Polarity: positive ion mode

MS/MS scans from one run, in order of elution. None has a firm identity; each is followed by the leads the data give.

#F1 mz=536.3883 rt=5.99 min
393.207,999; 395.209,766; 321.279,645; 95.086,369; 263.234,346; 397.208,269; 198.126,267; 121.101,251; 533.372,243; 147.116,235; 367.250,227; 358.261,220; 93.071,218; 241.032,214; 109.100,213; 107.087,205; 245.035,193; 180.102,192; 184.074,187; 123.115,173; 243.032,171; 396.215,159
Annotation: Small ions: 107.087 C8H11+, 95.086 C7H11+, 93.071 C7H9+. No formula scored well. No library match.

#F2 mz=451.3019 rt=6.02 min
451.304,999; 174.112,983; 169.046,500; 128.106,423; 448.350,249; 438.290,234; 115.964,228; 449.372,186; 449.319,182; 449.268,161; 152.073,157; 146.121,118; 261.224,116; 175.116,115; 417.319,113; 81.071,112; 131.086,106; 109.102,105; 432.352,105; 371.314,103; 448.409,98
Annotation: Ion formula probably C24H44NaO6+. Some main peaks are unassigned, so the spectrum may be mixed.

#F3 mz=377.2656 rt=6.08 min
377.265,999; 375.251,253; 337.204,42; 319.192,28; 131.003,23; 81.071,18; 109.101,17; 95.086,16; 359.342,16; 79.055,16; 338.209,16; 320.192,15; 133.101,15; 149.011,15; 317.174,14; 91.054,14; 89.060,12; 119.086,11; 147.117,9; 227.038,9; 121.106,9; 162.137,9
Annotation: Ion formula probably C21H38NaO4+. This scan alone may not settle the call.

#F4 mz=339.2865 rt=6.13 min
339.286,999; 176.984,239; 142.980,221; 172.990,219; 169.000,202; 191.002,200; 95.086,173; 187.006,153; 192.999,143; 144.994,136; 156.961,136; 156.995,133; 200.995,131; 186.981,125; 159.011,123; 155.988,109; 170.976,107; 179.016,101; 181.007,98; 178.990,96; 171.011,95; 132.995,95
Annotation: Small ions: 95.086 C7H11+. No formula scored well. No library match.

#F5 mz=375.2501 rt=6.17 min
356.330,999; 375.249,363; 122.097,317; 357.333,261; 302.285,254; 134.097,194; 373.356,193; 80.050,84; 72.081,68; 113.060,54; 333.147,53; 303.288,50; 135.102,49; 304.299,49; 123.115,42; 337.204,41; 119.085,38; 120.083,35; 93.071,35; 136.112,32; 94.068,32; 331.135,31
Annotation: Small ions: 134.097 C9H12N+, 122.097 C8H12N+, 80.050 C5H6N+, 72.081 C4H10N+. No formula scored well. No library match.

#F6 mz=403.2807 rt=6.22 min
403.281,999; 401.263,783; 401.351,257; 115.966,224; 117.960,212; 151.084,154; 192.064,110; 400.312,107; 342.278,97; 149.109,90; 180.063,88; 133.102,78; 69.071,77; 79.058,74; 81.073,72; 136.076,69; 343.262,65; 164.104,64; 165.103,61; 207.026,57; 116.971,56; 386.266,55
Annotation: Small ions: 133.102 C10H13+, 69.071 C5H9+. No formula scored well. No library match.

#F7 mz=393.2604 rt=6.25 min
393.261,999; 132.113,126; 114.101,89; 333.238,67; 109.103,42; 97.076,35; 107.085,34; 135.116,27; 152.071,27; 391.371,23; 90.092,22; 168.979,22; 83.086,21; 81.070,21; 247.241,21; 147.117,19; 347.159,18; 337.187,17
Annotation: Small ions: 147.117 C11H15+, 132.113 C5H14N3O+, 90.092 C4H12NO+, 83.086 C6H11+, 81.070 C6H9+. No formula scored well. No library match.

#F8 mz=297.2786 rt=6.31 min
279.268,999 [C19H35O+ (H2O lost)]; 297.279,731 [precursor]; 95.086,461 [C7H11+]; 93.071,309 [C7H9+]; 121.102,305; 107.086,280 [C8H11+ (C11H26O2 lost)]; 109.101,271 [C8H13+ (C11H24O2 lost)]; 95.050,241 [C6H7O+]; 79.054,227 [C6H7+]; 91.055,226 [C7H7+]; 87.045,209 [C4H7O2+]; 135.117,202; 81.072,183; 280.270,170; 149.133,142 [C11H17+ (C8H20O2 lost)]; 67.056,139; 97.103,115 [C7H13+]; 83.086,109 [C6H11+]; 85.101,105 [C6H13+]; 219.211,105 [C16H27+ (C3H10O2 lost)]; 131.086,103; 83.049,87 [C5H7O+]
Annotation: Likely formula C19H36O2 ([M+H]+, ion C19H37O2+). This scan alone may not settle the call.

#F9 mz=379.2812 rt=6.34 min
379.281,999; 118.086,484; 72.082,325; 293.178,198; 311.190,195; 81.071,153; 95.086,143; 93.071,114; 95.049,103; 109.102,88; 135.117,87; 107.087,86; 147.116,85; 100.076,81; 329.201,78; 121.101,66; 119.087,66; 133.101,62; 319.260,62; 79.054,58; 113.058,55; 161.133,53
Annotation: Neutral losses: C2H4O2 to 319.260. Small ions: 161.133 C12H17+, 118.086 C5H12NO2+, 109.102 C8H13+, 107.087 C8H11+, 95.086 C7H11+, 93.071 C7H9+, 81.071 C6H9+, 79.054 C6H7+, 72.082 C4H10N+. No formula scored well. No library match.

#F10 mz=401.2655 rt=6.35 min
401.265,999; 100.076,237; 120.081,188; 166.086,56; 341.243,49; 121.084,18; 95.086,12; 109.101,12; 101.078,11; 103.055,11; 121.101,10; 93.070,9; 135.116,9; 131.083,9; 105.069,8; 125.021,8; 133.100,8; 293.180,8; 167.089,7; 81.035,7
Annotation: Small ions: 120.081 C8H10N+, 95.086 C7H11+. Commonly read as 120.081 (phenylalanine immonium), though other structures fit. No formula scored well. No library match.

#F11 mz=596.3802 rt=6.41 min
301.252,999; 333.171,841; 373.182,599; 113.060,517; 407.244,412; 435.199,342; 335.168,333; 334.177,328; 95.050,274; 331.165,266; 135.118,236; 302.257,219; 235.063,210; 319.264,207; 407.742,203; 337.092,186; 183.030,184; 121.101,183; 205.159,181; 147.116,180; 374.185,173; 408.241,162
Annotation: No formula scored well. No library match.

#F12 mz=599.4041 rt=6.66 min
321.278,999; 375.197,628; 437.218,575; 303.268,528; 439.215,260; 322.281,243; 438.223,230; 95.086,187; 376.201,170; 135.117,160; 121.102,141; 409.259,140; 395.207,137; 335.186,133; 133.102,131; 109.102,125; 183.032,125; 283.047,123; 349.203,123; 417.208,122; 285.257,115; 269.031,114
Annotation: Small ions: 133.102 C10H13+, 109.102 C8H13+, 95.086 C7H11+. No formula scored well. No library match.

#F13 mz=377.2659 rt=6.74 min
377.265,999 [precursor]; 113.060,248 [C6H9O2+]; 109.102,134 [C8H13+]; 95.085,120 [C7H11+]; 81.071,109 [C6H9+]; 295.263,100; 121.101,97; 133.102,88 [C10H13+]; 125.021,87 [C4H6NaO3+]; 93.070,84 [C7H9+]; 105.070,82 [C8H9+]; 119.086,79 [C9H11+]; 123.118,73 [C9H15+]; 135.116,71; 317.246,69 [C19H34NaO2+ (C2H4O2 lost)]; 95.049,65 [C6H7O+]; 131.086,62 [C10H11+]; 147.116,61; 107.086,60 [C8H11+]; 145.101,59 [C11H13+]; 159.116,57; 149.132,51
Annotation: Likely formula C21H38O4 ([M+Na]+, ion C21H38NaO4+). This scan alone may not settle the call.
Possible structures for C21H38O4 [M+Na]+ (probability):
- Persenone B, CCCCCCCCCCCCCC=CC(=O)CC(O)COC(C)=O, p=0.32
- 15-(2-methyl-1,3-dioxolan-2-yl)pentadec-9-en-5-yl acetate, CCCCC(CCCC=CCCCCCC1(C)OCCO1)OC(C)=O, p=0.06
- something else, p=0.62

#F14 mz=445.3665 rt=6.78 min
165.091,999 [C10H13O2+]; 205.118,229; 109.102,175 [C8H13+]; 191.106,174; 177.092,161 [C11H13O2+]; 247.242,144 [C18H31+ (C11H18O3 lost)]; 163.113,143 [C11H15O+]; 410.263,127; 166.094,119; 223.109,116; 119.087,102 [C9H11+]; 217.196,95 [C16H25+]; 191.180,92 [C14H23+]; 443.288,89; 135.116,88; 149.132,87 [C11H17+]; 203.181,81 [C15H23+]; 427.360,81 [C29H47O2+ (H2O lost)]; 385.271,72; 93.069,71 [C7H9+]; 203.104,69; 443.336,69
Annotation: Ion formula probably C29H49O3+. Class: Prenol lipids.

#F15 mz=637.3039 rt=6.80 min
581.241,999 [C29H43O8P2+ (C4H8 lost)]; 525.179,346 [C25H35O8P2+ (C8H16 lost)]; 582.244,331; 637.303,297 [precursor]; 393.086,297 [C15H23O8P2+]; 337.023,270; 526.181,99; 469.115,72 [C21H27O8P2+ (C12H24 lost)]; 147.117,63 [C11H15+]; 583.247,61; 394.089,49; 239.047,44; 338.024,30
Annotation: Ion formula probably C33H51O8P2+.
Possible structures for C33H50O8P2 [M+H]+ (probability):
- CC(C)(C)c1ccc(OP2(=O)OCC3(CO2)COP(=O)(Oc2ccc(C(C)(C)C)cc2C(C)(C)C)OC3)c(C(C)(C)C)c1, p=0.47
- something else, p=0.53

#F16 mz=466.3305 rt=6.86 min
466.331,999 [precursor]; 244.096,546; 123.044,420 [C7H7O2+]; 147.045,311 [C9H7O2+]; 165.054,278 [C9H9O3+]; 188.071,238; 302.283,205; 420.326,122 [C22H47NO4P+ (CH2O2 lost)]; 119.049,108 [C8H7O+]; 198.091,108; 107.050,101 [C7H7O+]; 200.107,87 [C13H14NO+]; 146.060,77 [C9H8NO+]; 314.283,73; 245.100,72; 159.091,72; 232.101,56; 186.094,53; 80.051,52 [C5H6N+]; 421.330,43; 138.056,42 [C7H8NO2+]; 303.286,40
Annotation: Ion formula probably C23H49NO6P+. This spectrum alone may not be enough to confirm it.

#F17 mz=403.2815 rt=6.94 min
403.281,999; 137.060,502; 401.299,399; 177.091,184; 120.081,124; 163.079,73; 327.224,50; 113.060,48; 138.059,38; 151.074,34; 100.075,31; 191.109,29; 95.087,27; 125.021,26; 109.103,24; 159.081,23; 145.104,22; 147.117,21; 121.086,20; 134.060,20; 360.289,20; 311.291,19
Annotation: Small ions: 120.081 C8H10N+, 95.087 C7H11+. Commonly read as 120.081 (phenylalanine immonium), though other structures fit. No formula scored well. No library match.

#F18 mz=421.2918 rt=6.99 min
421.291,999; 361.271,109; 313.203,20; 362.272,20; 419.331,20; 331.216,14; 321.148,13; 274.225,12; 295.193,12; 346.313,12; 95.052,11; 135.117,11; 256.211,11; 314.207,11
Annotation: Neutral losses: C2H4O2 to 361.271. No formula scored well. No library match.

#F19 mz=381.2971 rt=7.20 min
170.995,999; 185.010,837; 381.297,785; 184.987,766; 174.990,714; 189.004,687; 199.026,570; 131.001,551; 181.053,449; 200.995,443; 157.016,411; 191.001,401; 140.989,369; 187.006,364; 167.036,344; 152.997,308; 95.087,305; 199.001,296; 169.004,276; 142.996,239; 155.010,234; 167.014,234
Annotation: Small ions: 95.087 C7H11+. No formula scored well. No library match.

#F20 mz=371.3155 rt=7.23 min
265.252,999 [C18H33O+ (C4H10O3 lost)]; 135.117,632; 149.132,530 [C11H17+]; 121.102,523; 247.242,520; 95.086,372 [C7H11+]; 97.102,361 [C7H13+]; 89.060,346; 83.086,343 [C6H11+]; 109.101,318 [C8H13+]; 163.148,304 [C12H19+]; 93.070,289 [C7H9+]; 107.086,259 [C8H11+]; 81.070,254 [C6H9+]; 153.127,254 [C10H17O+]; 177.164,236 [C13H21+ (C9H22O4 lost)]; 139.113,215 [C9H15O+]; 111.081,178 [C7H11O+]; 97.065,175 [C6H9O+]; 111.117,171 [C8H15+]; 191.180,165 [C14H23+ (C8H20O4 lost)]; 167.144,160 [C11H19O+]
Annotation: Tentatively the lipid MG 19:1 (C22H42O4, [M+H]+).

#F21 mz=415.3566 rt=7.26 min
151.076,999 [C9H11O2+]; 255.212,650 [C19H27+ (C9H20O2 lost)]; 273.221,503 [C19H29O+ (C9H18O lost)]; 191.106,218 [C12H15O2+]; 152.077,148; 161.133,115 [C12H17+]; 133.103,112 [C10H13+]; 147.118,105 [C11H15+]; 327.221,99; 123.082,96 [C8H11O+]; 274.226,95; 173.132,89 [C13H17+]; 121.102,74; 159.118,69 [C12H15+]; 175.149,66 [C13H19+]; 145.101,61 [C11H13+]; 124.081,60; 328.235,55; 413.341,54; 370.318,53; 213.163,52 [C16H21+]; 185.131,47
Annotation: Ion formula probably C28H47O2+.

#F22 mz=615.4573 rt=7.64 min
615.457,999 [precursor]; 337.235,277 [C18H34NaO4+]; 613.441,204; 329.242,202; 335.220,157 [C18H32NaO4+]; 319.224,114 [C18H32NaO3+]; 338.239,53; 330.246,42; 336.222,37; 317.210,35; 320.229,33; 333.202,30 [C18H30NaO4+]; 397.381,29; 321.237,26; 599.467,24; 339.248,24; 612.428,23; 356.071,23; 355.069,16; 595.430,15; 597.452,14 [C36H62NaO5+ (H2O lost)]; 299.198,12 [C18H28NaO2+]
Annotation: Likely formula C36H64O6 ([M+Na]+, ion C36H64NaO6+).
